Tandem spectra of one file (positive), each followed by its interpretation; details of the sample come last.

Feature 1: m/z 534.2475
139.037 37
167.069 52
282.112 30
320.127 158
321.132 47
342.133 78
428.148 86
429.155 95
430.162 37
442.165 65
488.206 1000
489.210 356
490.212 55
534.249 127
Fragments: 488.206 C29H30NO6+, 342.133 C19H20NO5+, 320.127 C20H18NO3+, 167.069 C9H11O3+. Ion C31H36NO7+, likely [M+H]+ of C31H35NO7; structure open. It comes off at 4.7 min.

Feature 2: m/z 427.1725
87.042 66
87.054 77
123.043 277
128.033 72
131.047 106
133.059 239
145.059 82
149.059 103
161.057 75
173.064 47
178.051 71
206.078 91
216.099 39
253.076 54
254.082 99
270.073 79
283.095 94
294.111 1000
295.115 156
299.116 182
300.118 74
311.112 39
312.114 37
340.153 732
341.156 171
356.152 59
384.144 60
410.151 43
Low-mass fragments fit 87.054 C3H7N2O+, 87.042 C4H7O2+. It comes off at 4.6 min.

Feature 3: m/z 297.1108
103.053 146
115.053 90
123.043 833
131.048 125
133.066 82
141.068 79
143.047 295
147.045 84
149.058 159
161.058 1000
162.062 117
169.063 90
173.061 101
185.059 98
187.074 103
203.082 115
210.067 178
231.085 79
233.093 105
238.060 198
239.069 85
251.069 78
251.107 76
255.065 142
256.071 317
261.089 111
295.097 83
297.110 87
Fragment formulas: 161.058 C10H9O2+, 149.058 C9H9O2+, 143.047 C10H7O+. Ion C18H17O4+, likely [M+H]+ of C18H16O4; structure open. It comes off at 4.9 min.

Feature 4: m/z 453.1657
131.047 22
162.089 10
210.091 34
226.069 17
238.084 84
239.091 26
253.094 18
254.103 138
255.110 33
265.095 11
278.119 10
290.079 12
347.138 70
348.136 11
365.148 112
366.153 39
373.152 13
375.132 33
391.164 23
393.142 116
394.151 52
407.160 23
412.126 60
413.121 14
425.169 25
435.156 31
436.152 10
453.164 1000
Candidate ion formulas, none certain: C24H25N2O7+ (score 0.43, explains 93%); C21H29N2O7S+ (score 0.21, explains 97%). Mass differences fit H2O to 435.156, CO to 425.169, CH2O2 to 407.160, C2H4O2 to 393.142. It comes off at 5.0 min.

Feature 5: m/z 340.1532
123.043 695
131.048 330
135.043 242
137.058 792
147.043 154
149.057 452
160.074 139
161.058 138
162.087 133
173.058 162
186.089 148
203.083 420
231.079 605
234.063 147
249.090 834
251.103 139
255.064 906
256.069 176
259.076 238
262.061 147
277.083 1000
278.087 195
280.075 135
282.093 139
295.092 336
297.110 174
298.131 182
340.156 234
Ion C20H22NO4+, likely [M+H]+ of C20H21NO4; structure open. It comes off at 4.9 min.

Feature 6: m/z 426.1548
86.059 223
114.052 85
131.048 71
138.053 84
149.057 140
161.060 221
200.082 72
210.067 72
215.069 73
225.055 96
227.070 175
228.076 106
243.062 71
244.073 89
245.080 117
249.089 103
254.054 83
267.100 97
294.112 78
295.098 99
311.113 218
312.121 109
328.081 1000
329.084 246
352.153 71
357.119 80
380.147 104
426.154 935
Candidate ion formulas, none certain: C23H24NO7+ (score 0.53, explains 94%); C15H28N3O9S+ (score 0.10, explains 100%). If right, neutral C23H23NO7, [M+H]+. Under C23H24NO7+: assigned ions: 328.081 C17H14NO6+, 245.080 C14H13O4+, 149.057 C9H9O2+, 86.059 C4H8NO+. Mass differences fit CH2O2 to 380.147. It comes off at 4.6 min.

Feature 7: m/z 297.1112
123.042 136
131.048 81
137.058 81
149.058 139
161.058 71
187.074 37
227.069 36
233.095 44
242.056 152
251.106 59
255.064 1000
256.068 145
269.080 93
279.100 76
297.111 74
Fragments: 269.080 C16H13O4+, 255.064 C15H11O4+, 149.058 C9H9O2+. Ion C18H17O4+, likely [M+H]+ of C18H16O4; structure open. It comes off at 4.4 min.

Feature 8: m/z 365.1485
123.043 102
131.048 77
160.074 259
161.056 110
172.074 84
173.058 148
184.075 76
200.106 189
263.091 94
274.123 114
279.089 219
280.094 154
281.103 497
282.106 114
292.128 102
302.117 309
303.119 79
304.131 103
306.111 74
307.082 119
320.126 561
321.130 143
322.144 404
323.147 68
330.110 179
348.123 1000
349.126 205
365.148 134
Main product ions: 348.123 C21H18NO4+, 320.126 C20H18NO3+, 281.103 C20H13N2+. Best ion formula, uncertain: C21H21N2O4+. It comes off at 5.0 min.

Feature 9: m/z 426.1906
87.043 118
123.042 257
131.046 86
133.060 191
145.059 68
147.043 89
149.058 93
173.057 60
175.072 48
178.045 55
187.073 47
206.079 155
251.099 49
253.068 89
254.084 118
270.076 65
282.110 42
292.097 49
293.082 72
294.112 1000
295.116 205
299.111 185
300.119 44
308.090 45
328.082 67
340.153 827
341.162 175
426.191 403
Low-mass fragments fit 87.043 C4H7O2+. It comes off at 4.6 min.

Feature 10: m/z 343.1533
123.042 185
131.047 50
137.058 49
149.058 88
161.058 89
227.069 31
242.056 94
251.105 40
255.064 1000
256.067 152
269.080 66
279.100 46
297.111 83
Fragments: 255.064 C15H11O4+, 161.058 C10H9O2+, 149.058 C9H9O2+. Best ion formula, uncertain: C20H23O5+. It comes off at 4.4 min.

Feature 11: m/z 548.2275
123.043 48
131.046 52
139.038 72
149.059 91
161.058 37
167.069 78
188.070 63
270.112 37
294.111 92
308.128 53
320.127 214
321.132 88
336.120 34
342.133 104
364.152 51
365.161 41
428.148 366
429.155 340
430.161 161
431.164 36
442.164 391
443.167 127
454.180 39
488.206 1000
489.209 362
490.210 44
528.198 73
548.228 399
Candidate ion formulas, none certain: C31H34NO8+ (score 0.11, explains 100%). Mass differences fit C2H4O2 to 488.206. It comes off at 4.9 min.

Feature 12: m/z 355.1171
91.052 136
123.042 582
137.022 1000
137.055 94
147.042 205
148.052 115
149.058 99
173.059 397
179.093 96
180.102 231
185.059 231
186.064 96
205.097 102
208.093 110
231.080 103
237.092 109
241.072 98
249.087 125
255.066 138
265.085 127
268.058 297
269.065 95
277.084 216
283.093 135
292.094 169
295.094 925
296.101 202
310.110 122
Assigned ions: 295.094 C18H15O4+, 185.059 C12H9O2+, 173.059 C11H9O2+, 137.022 C7H5O3+. Best ion formula, uncertain: C20H19O6+. It comes off at 4.5 min.

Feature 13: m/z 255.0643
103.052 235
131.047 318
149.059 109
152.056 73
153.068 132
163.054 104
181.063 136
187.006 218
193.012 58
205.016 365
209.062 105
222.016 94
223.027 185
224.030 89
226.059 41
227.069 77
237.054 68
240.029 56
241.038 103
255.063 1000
Peaks explained: 181.063 C13H9O+, 103.052 C8H7+. The ion is C15H11O4+. It comes off at 4.5 min.

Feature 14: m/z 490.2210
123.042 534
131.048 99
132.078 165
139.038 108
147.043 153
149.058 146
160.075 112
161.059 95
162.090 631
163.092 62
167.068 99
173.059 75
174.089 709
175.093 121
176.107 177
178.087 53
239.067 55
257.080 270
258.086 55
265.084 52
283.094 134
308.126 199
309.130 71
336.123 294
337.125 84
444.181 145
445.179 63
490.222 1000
Candidate ion formulas, none certain: C29H32NO6+ (score 0.21, explains 100%). It comes off at 4.7 min.

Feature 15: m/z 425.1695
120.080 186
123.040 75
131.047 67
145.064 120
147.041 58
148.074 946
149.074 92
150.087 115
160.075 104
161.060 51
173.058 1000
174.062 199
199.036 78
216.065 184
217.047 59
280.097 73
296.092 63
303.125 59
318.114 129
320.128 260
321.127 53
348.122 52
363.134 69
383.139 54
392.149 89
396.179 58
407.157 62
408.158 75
Fragments: 173.058 C11H9O2+, 148.074 C9H10NO+. Best ion formula, uncertain: C23H25N2O6+. It comes off at 4.9 min.

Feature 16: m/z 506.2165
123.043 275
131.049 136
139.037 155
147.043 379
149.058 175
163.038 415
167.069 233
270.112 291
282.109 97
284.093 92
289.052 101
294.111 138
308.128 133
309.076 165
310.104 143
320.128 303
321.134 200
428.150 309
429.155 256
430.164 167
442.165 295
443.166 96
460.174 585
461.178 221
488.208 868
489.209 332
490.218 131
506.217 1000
Main product ions: 460.174 C27H26NO6+, 428.150 C26H22NO5+, 163.038 C9H7O3+, 147.043 C9H7O2+. Best ion formula, uncertain: C29H32NO7+. It comes off at 4.7 min.

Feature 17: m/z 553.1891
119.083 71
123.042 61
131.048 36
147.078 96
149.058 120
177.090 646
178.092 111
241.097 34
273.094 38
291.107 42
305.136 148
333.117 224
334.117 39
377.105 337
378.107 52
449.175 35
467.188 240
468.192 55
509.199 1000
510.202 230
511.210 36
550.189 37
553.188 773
Mass differences fit CO2 to 509.199, C3H2O3 to 467.188. It comes off at 5.0 min.

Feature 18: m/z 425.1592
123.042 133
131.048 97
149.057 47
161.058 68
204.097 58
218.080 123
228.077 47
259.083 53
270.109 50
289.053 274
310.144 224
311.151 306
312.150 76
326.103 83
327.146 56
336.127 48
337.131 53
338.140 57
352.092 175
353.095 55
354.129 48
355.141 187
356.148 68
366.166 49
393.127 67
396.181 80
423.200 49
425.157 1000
Unknown. It comes off at 4.8 min.

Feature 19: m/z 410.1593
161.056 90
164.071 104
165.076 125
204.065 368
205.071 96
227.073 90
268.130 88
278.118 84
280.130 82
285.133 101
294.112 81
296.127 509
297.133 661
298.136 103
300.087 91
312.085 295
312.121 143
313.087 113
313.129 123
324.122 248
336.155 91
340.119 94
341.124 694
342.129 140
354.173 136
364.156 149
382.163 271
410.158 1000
Candidate ion formulas, none certain: C23H25ClN3O2+ (score 0.31, explains 96%); C20H28NO6S+ (score 0.16, explains 100%). Mass differences fit CO to 382.163, C2H2O3 to 336.155, C5H8O4 to 278.118. It comes off at 4.6 min.

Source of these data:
Source given for the study: food metagenome
Acquired on: maXis
Sample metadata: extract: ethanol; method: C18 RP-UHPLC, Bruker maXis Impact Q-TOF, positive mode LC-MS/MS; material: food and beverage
Title: Global Foodomics dataset 3500
Tags: food
